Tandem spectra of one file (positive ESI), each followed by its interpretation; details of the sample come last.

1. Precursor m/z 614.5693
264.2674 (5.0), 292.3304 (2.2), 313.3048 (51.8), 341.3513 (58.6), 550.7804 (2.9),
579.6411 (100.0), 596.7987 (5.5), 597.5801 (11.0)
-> The ion is C37H76NO5+. A better scan would help confirm this. Much of the strong signal is not assigned to this ion. Retention 63.3 min.

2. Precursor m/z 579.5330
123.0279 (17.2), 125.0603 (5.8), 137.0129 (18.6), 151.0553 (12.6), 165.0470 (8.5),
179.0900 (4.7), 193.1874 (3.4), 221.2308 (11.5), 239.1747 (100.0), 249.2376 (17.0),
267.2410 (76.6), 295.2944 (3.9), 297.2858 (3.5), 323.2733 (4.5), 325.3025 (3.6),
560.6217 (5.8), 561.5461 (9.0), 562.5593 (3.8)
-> Ion formula probably C37H71O4+. A better scan would help confirm this. Retention 63.3 min.

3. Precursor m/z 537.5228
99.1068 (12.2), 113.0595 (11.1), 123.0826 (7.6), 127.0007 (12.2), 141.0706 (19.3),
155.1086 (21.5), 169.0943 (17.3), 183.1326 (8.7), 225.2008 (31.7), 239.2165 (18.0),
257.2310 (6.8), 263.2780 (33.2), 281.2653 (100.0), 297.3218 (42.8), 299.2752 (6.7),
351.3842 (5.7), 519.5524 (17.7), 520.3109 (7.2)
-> Ion formula probably C35H69O3+. This ion alone may not settle the call. Much of the strong signal is not assigned to this ion. Retention 63.3 min.

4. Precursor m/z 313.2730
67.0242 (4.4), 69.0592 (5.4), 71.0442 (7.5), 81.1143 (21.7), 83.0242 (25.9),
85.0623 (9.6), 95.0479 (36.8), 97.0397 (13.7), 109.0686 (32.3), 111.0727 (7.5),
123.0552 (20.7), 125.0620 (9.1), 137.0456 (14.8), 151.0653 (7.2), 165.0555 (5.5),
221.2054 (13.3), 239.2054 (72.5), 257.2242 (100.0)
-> Ion formula probably C19H37O3+. A better scan would help confirm this. Much of the strong signal is not assigned to this ion. Retention 63.3 min.

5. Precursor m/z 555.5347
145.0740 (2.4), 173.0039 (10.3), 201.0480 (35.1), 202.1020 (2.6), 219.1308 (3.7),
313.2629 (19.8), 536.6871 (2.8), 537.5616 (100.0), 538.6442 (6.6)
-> Ion formula probably C35H71O4+. A better scan would help confirm this. Much of the strong signal is not assigned to this ion. Retention 63.3 min.

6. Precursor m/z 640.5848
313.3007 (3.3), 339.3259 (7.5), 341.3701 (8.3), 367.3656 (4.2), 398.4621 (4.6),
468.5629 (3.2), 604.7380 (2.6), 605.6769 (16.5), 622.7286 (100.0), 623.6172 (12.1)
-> Ion formula probably C39H78NO5+. Much of the strong signal is not assigned to this ion. Retention 63.4 min.

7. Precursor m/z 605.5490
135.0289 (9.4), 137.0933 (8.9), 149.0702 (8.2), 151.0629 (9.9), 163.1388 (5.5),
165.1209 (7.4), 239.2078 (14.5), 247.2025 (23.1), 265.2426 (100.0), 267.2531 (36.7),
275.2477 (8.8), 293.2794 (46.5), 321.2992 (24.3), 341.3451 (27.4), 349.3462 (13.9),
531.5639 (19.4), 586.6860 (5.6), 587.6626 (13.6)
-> Ion formula probably C39H73O4+. Retention 63.4 min.

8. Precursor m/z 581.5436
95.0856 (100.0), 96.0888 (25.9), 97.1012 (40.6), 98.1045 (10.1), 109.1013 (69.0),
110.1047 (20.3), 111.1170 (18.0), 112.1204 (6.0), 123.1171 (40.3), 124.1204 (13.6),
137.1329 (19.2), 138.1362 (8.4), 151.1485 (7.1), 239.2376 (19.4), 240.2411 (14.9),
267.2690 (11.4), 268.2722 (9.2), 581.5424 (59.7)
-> Low-mass fragments fit 151.1485 C11H19+, 137.1329 C10H17+, 123.1171 C9H15+, 111.1170 C8H15+, 109.1013 C8H13+, 97.1012 C7H13+, 95.0856 C7H11+. Retention 63.4 min.

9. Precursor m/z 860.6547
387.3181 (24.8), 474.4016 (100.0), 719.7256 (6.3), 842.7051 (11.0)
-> The ion is C51H91NO7P+. A better scan would help confirm this. (p = 0.90). Retention 63.5 min.

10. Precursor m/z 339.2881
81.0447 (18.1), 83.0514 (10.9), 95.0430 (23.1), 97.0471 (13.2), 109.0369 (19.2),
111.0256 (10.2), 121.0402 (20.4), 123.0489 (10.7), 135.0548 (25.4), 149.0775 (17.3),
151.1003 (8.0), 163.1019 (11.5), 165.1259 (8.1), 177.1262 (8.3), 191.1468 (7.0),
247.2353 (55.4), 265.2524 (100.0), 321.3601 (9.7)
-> Ion formula probably C21H39O3+. Much of the strong signal is not assigned to this ion. Retention 63.5 min.

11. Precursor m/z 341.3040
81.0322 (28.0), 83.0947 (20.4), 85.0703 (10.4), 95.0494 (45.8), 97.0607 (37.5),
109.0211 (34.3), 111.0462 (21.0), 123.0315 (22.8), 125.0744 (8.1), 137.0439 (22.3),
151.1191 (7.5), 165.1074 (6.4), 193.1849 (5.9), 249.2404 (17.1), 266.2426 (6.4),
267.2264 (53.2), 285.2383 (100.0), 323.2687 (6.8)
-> Ion formula probably C21H41O3+. A better scan would help confirm this. Much of the strong signal is not assigned to this ion. Retention 63.6 min.

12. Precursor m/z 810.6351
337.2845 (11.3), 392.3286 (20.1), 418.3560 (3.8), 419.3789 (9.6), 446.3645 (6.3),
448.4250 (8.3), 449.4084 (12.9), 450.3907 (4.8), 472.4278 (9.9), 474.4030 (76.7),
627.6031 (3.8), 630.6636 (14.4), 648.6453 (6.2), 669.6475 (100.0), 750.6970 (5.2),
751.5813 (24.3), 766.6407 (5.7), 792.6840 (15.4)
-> Ion formula probably C47H89NO7P+. Retention 63.6 min.

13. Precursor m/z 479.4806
95.0855 (12.6) "C7H11+", 97.1011 (10.7) "C7H13+", 109.1012 (9.3) "C8H13+", 111.1169 (6.5) "C8H15+", 123.1170 (6.6) "C9H15+",
125.0963 (2.7) "C8H13O+", 125.1327 (2.7) "C9H17+", 135.1172 (3.1) "C10H15+", 137.1327 (4.1) "C10H17+", 139.1121 (3.8) "C9H15O+",
149.1328 (3.6) "C11H17+", 153.1278 (3.3) "C10H17O+", 163.1484 (2.9) "C12H19+", 167.1434 (2.8) "C11H19O+", 405.4101 (3.1) "C28H53O+ loss of C4H10O",
425.4360 (51.4) "C28H57O2+ loss of C4H6", 426.4395 (7.9), 479.4831 (100.0) "precursor"
-> Ion formula probably C32H63O2+. (p = 0.58). Retention 63.7 min.

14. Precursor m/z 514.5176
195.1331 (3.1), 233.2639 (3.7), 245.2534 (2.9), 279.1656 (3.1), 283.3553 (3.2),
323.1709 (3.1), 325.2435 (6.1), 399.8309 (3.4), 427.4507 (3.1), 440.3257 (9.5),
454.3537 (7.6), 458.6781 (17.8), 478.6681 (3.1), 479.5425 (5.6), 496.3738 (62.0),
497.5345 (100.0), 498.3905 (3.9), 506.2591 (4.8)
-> Ion formula probably C32H68NO3+. A better scan would help confirm this. Much of the strong signal is not assigned to this ion. Retention 63.8 min.

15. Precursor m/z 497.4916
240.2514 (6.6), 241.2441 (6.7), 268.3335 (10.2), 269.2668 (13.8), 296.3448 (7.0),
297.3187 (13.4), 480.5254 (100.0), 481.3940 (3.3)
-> Ion formula probably C32H65O3+. A better scan would help confirm this. Retention 63.8 min.

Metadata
Sample origin: Homo sapiens
Acquired on: LTQ Orbitrap Velos
Study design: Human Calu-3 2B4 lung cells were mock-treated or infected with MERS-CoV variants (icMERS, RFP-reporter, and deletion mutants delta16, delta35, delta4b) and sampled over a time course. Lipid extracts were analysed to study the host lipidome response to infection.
Sample: method: lipidomics, positive mode; treatment: icMERS-CoV infection; material: Calu-3 2B4 cells; time: 7 hours
Dataset: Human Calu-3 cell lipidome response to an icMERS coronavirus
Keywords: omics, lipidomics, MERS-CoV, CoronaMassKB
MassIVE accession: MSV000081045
